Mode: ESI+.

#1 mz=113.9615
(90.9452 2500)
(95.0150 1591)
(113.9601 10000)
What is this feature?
Reads as inorganic or metal-containing ion. A better scan would help confirm this. (p = 0.78). Retention time: 208 s.

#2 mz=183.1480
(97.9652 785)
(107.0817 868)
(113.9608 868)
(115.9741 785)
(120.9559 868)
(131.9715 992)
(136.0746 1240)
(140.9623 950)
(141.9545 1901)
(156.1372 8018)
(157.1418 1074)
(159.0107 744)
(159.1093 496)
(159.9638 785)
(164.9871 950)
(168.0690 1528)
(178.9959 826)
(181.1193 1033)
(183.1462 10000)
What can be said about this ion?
Losses from the precursor: HCN to 156.1372. Low-mass fragments fit 156.1372 C9H18NO+. Retention time: 209 s.

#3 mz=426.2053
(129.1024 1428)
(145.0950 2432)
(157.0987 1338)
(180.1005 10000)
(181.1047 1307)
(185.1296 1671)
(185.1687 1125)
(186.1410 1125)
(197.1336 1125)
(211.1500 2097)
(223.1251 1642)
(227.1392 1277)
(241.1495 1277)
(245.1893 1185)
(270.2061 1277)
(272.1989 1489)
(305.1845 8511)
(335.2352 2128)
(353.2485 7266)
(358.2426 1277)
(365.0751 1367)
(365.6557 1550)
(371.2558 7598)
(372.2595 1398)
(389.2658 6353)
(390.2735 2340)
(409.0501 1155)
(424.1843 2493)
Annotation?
Ion formula probably C20H32N3O5S+. Retention time: 209 s.

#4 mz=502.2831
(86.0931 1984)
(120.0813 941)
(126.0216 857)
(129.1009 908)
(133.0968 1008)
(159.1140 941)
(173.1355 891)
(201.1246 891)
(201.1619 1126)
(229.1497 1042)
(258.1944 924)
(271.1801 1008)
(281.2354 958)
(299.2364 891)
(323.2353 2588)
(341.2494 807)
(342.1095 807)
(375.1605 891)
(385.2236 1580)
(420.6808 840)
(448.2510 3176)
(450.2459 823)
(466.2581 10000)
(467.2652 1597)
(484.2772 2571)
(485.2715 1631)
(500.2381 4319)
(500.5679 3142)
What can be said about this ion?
Ion formula probably C25H44NO7S+. Retention time: 210 s.

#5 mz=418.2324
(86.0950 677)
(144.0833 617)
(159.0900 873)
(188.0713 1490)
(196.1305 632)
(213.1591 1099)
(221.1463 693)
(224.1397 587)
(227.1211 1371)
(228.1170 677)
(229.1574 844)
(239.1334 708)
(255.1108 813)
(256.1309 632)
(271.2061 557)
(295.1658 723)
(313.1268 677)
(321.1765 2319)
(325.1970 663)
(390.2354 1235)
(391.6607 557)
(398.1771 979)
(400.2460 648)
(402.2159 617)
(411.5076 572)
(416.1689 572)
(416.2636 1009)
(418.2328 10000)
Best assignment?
Losses from the precursor: CO to 390.2354. Low-mass fragments fit 159.0900 C10H11N2+, 86.0950 C5H12N+. Retention time: 210 s.

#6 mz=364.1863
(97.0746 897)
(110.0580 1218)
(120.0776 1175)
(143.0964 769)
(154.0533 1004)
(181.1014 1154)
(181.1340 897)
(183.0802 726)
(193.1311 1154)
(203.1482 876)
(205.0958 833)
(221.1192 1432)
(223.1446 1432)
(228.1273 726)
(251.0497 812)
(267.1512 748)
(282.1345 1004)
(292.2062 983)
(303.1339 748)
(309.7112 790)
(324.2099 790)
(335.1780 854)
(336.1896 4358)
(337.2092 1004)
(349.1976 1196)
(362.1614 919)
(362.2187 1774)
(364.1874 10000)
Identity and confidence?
Losses from the precursor: CO to 336.1896. Low-mass fragments fit 97.0746 C5H9N2+. Retention time: 211 s.

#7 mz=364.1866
(110.0615 602)
(116.0674 1576)
(125.0719 844)
(132.0781 432)
(133.0972 532)
(138.0511 482)
(154.0500 442)
(166.1188 743)
(168.1396 643)
(179.1145 643)
(183.0745 1155) = C8H11N2O3+
(193.1316 2269) = C11H17N2O+
(195.1482 873) = C11H19N2O+
(207.1126 1837)
(212.1243 783)
(219.1159 552) = C17H15+
(221.1236 1868)
(223.1434 873)
(239.1370 2329) = C12H19N2O3+
(240.1434 542)
(249.1214 532) = C13H17N2O3+
(251.1053 602) = C17H15O2+
(292.2004 1566) = C16H26N3O2+
(320.1800 482)
(321.1976 452)
(336.1906 9829) = C17H26N3O4+
(337.1964 2129)
(364.1855 10000) = C18H26N3O5+ precursor
Identity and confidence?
Ion formula probably C18H26N3O5+. A better scan would help confirm this. (p = 0.88). Retention time: 213 s.

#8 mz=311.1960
(83.0829 1660)
(97.1019 634)
(105.0483 616)
(109.0996 690) = C8H13+
(123.1115 989)
(135.0824 671)
(135.1139 616)
(149.0123 616)
(157.0999 690) = C12H13+
(162.0997 597)
(166.8252 728)
(168.1371 4663) = C10H18NO+
(169.1434 989)
(190.1194 597)
(196.1326 10000) = C11H18NO2+
(197.1367 2090)
(213.1268 989)
(227.1555 597)
(232.1177 634)
(249.1516 690)
(252.1448 952)
(255.0845 671)
(255.2393 653)
(256.0804 1100)
(263.2394 1100)
(265.1336 653)
(294.2256 784)
(295.1673 895)
What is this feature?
Ion C16H27N2O4+, likely [M+H]+ of C16H26N2O4; structure open. Likely class: Carboxylic acids and derivatives. (p = 0.80). Retention time: 214 s.

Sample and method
Source: Mus musculus
Acquired on: maXis
Sample: antibiotics: none; strain: C57Bl/6; genotype: Iga knockout; method: reverse phase C18, ESI positive, maXis Impact HD; health: NASH, HCC, no IgA; material: feces; treatment: high-fat diet; time: 11 months; extract: ethanol-water (9:1)
Title: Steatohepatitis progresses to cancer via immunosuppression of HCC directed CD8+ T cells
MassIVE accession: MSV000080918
